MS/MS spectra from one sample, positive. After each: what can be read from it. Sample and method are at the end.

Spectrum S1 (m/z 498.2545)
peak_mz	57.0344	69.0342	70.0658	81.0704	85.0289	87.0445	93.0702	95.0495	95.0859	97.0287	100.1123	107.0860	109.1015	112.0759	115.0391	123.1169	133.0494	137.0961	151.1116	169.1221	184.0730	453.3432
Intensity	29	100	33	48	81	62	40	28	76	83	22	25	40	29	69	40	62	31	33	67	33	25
Formula candidates: C21H40NO12+ (score 0.84, explains 96%). Under C21H40NO12+: peaks explained: 169.1221 C10H17O2+, 151.1116 C10H15O+, 137.0961 C9H13O+, 133.0494 C5H9O4+, 123.1169 C9H15+, 115.0391 C5H7O3+, 109.1015 C8H13+, 107.0860 C8H11+, 97.0287 C5H5O2+, 95.0859 C7H11+, 95.0495 C6H7O+, 93.0702 C7H9+, 87.0445 C4H7O2+, 85.0289 C4H5O2+, 81.0704 C6H9+, 69.0342 C4H5O+, 57.0344 C3H5O+. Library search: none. Energy setting: 27.5.

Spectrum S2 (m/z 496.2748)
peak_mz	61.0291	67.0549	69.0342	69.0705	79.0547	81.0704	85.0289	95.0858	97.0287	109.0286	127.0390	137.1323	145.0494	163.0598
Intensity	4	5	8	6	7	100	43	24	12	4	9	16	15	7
[M+NH4]+ of C22H38O11; a weak lead is Jasminoside N, CC(C)=CCCC(C)=CCOC1OC(COC2OC(CO)C(O)C(O)C2O)C(O)C(O)C1O or something close to it. Energy setting: 27.5.
Annotated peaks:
m/z 163.0598 C6H11O5+
m/z 145.0494 C6H9O4+
m/z 137.1323 C10H17+
m/z 127.0390 C6H7O3+
m/z 97.0287 C5H5O2+
m/z 95.0858 C7H11+
m/z 85.0289 C4H5O2+
m/z 81.0704 C6H9+
m/z 79.0547 C6H7+
m/z 69.0705 C5H9+
m/z 69.0342 C4H5O+
m/z 67.0549 C5H7+
m/z 61.0291 C2H5O2+
Candidates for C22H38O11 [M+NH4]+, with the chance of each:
Jasminoside N, CC(C)=CCCC(C)=CCOC1OC(COC2OC(CO)C(O)C(O)C2O)C(O)C(O)C1O, p=0.12
C=CC(C)(CCC=C(C)C)OC1OC(CO)C(OC2OC(CO)C(O)C(O)C2O)C(O)C1O, p=0.09
CC(C)=CCCC(C)=CCOC1OC(CO)C(OC2OC(CO)C(O)C(O)C2O)C(O)C1O, p=0.06
C=CC(C)(CCC=C(C)C)OC1OC(COC2OC(CO)C(O)C(O)C2O)C(O)C(O)C1O (in silico), p=0.03
something else, p=0.70

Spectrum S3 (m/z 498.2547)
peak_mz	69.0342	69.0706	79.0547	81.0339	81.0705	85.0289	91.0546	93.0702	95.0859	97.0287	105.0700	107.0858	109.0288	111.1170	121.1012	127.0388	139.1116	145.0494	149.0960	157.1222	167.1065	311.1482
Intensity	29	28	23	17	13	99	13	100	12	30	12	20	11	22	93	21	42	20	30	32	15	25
Likely formula C21H36O12 ([M+NH4]+, ion C21H40NO12+). Energy setting: 27.5.
Annotated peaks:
m/z 167.1065 C10H15O2+
m/z 157.1222 C9H17O2+
m/z 149.0960 C10H13O+
m/z 145.0494 C6H9O4+
m/z 139.1116 C9H15O+
m/z 127.0388 C6H7O3+
m/z 121.1012 C9H13+
m/z 111.1170 C8H15+
m/z 109.0288 C6H5O2+
m/z 107.0858 C8H11+
m/z 105.0700 C8H9+
m/z 97.0287 C5H5O2+
m/z 95.0859 C7H11+
m/z 93.0702 C7H9+
m/z 91.0546 C7H7+
m/z 85.0289 C4H5O2+
m/z 81.0705 C6H9+
m/z 81.0339 C5H5O+
m/z 79.0547 C6H7+
m/z 69.0706 C5H9+
m/z 69.0342 C4H5O+

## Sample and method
Study organism: Prunus persica
Acquired on: Q Exactive
Study: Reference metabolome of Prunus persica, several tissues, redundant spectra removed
